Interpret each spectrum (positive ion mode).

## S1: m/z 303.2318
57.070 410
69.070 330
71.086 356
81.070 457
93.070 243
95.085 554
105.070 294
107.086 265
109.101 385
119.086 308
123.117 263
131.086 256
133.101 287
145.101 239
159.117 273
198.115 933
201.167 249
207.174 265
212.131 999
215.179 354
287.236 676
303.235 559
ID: Composition C20H31O2+; not identified further. Elutes at 5.5 min.

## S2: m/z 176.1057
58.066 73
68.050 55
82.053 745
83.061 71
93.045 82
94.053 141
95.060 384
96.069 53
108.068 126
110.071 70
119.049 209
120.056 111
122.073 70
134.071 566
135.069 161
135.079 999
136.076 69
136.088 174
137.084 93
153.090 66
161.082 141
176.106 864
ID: Tentative composition C11H14NO+. This ion alone may not settle the call. Elutes at 5.6 min.

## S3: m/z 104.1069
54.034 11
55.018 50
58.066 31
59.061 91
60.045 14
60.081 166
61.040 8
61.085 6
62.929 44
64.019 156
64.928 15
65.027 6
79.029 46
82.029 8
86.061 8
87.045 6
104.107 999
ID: Fragment formulas: 60.081 C3H10N+, 60.045 C2H6NO+, 58.066 C3H8N+. Composition C5H14NO+; not identified further. Possibly formed in the source. Elutes at 5.7 min.

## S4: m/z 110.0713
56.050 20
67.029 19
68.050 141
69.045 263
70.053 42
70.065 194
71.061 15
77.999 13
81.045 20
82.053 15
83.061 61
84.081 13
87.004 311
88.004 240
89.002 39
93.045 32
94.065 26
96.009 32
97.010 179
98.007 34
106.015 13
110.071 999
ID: Composition C5H8N3+; not identified further. This scan alone may not settle the call. Elutes at 5.8 min.

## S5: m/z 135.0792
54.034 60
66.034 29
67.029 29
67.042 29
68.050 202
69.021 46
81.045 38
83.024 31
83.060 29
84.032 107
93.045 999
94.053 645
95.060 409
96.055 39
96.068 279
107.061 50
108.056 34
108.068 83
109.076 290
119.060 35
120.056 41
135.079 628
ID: By mass alone: 95.060 C5H7N2+, 93.045 C5H5N2+, 68.050 C4H6N+. Elutes at 5.8 min.

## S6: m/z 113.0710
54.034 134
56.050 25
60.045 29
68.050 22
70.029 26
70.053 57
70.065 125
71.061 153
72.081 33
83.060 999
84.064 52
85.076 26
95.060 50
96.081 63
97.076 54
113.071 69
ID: Ion C5H9N2O+, likely [M+H]+ of C5H8N2O; structure open. Elutes at 5.8 min.

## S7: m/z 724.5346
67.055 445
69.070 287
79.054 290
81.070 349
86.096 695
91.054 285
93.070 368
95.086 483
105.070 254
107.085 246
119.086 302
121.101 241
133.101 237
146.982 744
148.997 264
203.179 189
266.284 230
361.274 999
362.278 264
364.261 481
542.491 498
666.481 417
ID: By mass alone: 95.086 C7H11+, 93.070 C7H9+, 86.096 C5H12N+, 81.070 C6H9+, 67.055 C5H7+. Elutes at 5.8 min.

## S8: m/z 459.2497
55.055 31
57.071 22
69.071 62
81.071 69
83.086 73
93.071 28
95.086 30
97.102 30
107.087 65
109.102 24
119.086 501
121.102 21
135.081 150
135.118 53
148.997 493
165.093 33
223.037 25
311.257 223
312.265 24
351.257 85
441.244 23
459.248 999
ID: Ion C21H41NaO7P+, likely [M+Na]+ of C21H41O7P; structure open. Class: Glycerophospholipids. This scan alone may not settle the call. Elutes at 5.9 min.
Possible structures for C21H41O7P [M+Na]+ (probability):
  15% CCCCCCC=CCCCCCCCC(=O)OCC(O)COP(=O)(O)OCC (in silico)
  85% none of these

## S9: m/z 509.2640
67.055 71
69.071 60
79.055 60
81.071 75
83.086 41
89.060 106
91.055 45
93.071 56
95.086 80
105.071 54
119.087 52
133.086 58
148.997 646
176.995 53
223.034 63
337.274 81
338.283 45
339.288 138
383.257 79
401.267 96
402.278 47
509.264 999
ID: Fragment formulas: 337.274 C21H37O3+, 148.997 C2H7NaO4P+, 95.086 C7H11+, 81.071 C6H9+. Ion C25H43NaO7P+, likely [M+Na]+ of C25H43O7P; structure open. Elutes at 5.9 min.
Possible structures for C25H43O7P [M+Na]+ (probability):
  16% CCCCCC=CCC=CCC=CCC=CCCCC(=O)OCC(O)COP(=O)(O)OCC (in silico)
  84% none of these

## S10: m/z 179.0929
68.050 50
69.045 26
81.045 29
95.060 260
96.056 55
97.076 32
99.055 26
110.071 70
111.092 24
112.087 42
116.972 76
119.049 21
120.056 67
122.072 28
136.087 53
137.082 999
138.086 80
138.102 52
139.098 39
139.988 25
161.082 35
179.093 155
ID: Ion C8H11N4O+, likely [M+H]+ of C8H10N4O; structure open. Elutes at 5.9 min.

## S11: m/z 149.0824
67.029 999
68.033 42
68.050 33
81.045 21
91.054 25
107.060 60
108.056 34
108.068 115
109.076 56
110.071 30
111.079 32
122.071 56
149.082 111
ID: Ion C7H9N4+, likely [M+H]+ of C7H8N4; structure open. Elutes at 5.9 min.
Possible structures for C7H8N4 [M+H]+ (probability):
  22% (2,6-dimethylpyrimidin-4-yl)cyanamide, Cc1cc(NC#N)nc(C)n1
  14% (4,6-Dimethylpyrimidin-2-yl)cyanamide, Cc1cc(C)nc(NC#N)n1
  10% 5,7-dimethyl-[1,2,4]triazolo[1,5-a]pyrimidine, Cc1cc(C)n2ncnc2n1
  54% none of these

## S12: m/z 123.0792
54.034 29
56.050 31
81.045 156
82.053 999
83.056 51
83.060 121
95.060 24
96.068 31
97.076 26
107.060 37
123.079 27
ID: By mass alone: 83.060 C4H7N2+, 81.045 C4H5N2+. Elutes at 5.9 min.

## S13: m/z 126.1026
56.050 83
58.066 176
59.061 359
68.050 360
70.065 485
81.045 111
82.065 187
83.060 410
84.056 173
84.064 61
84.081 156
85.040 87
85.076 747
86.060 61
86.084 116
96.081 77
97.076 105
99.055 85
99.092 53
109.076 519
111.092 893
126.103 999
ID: Fragments: 109.076 C6H9N2+, 85.076 C4H9N2+. Composition C6H12N3+; not identified further. Elutes at 5.9 min.

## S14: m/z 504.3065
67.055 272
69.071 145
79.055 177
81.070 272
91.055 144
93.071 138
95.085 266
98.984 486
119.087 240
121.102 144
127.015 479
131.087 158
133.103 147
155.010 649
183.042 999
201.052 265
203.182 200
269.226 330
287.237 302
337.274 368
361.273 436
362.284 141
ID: Assigned ions: 183.042 C5H12O5P+, 155.010 C3H8O5P+, 98.984 H4O4P+. Tentative composition C25H47NO7P+. Elutes at 5.9 min.

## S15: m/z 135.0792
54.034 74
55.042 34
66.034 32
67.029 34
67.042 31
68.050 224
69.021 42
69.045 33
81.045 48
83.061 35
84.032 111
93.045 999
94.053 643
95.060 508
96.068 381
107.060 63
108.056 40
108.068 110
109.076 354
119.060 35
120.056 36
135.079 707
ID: Precursor loses HCN to 108.068. By mass alone: 107.060 C6H7N2+, 95.060 C5H7N2+, 93.045 C5H5N2+, 68.050 C4H6N+. Elutes at 5.9 min.

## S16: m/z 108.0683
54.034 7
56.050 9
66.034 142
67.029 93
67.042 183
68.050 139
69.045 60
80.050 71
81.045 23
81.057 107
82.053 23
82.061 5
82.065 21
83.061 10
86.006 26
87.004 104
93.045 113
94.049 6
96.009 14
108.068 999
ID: Precursor loses HCN to 81.057. By mass alone: 93.045 C5H5N2+, 80.050 C5H6N+, 68.050 C4H6N+, 67.029 C3H3N2+, 66.034 C4H4N+. Elutes at 6.0 min.

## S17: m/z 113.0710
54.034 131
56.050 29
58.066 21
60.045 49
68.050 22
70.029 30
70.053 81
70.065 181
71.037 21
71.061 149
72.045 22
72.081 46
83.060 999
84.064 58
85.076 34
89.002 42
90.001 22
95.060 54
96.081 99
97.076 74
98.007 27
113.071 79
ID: Ion C5H9N2O+, likely [M+H]+ of C5H8N2O; structure open. Elutes at 6.0 min.

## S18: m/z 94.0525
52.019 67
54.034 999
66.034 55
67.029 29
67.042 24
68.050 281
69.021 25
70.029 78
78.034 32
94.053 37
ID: By mass alone: 66.034 C4H4N+, 54.034 C3H4N+, 52.019 C3H2N+. Elutes at 6.0 min.

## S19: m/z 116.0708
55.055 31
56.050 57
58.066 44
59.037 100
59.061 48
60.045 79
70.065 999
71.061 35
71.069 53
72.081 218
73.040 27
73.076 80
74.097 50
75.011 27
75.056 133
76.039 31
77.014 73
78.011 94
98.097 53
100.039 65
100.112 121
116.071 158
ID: [M+H]+ of C5H9NO2, probably Proline, O=C(O)C1CCCN1. Class: Carboxylic acids and derivatives. Elutes at 6.0 min.
Possible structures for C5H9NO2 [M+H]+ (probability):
  71% Proline, O=C(O)C1CCCN1
  5% 2-(prop-1-enylamino)acetic acid, CC=CNCC(=O)O
  24% none of these

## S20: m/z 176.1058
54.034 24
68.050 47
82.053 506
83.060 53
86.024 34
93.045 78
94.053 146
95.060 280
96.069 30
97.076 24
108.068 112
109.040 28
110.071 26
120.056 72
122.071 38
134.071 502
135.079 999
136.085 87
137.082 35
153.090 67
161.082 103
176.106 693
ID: Tentative composition C11H14NO+. This spectrum alone may not be enough to confirm it. Elutes at 6.0 min.

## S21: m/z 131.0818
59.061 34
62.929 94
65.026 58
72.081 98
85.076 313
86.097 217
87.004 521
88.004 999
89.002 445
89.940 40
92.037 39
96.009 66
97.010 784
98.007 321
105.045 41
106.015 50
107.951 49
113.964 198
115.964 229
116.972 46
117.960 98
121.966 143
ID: Tentative composition C5H11N2O2+. Some main peaks are unassigned, so the spectrum may be mixed. Elutes at 6.0 min.

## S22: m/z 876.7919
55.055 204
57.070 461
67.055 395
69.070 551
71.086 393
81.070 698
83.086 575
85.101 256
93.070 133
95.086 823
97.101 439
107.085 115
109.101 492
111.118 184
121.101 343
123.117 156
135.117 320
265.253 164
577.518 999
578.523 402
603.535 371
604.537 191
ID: By mass alone: 109.101 C8H13+, 95.086 C7H11+, 83.086 C6H11+, 81.070 C6H9+, 69.070 C5H9+. Elutes at 6.1 min.

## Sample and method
Species: Mus musculus
Instrument: Q-Exactive
Preparation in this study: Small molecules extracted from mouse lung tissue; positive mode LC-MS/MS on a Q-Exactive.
Setting: In chamber
Method: positive mode LC-MS/MS, Q-Exactive
Latitude and longitude as deposited: 32.84 N, 117.26 W
Time: 6 weeks
Material: lung tissue
Medium: high-fat diet
Treatment: intermittent hypoxia/hypercapnia (IHH)
Genotype: LDLR knockout
Project: Mouse Lung Tissue Extract
MassIVE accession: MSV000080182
